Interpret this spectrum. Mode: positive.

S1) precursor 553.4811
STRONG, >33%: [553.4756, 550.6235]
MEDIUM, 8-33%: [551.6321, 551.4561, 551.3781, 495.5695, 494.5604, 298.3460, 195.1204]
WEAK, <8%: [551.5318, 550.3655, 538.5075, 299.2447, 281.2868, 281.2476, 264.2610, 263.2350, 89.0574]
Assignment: Unassigned. RT = 13.0 min

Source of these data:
Source given for the study: Sediment community
Mass spectrometer: maXis
Material: sediment extract
Extract: ethyl acetate
Method: maXis
Title: Standards and Controls Relating to Belizean Sediment Metabolome Analysis
Repository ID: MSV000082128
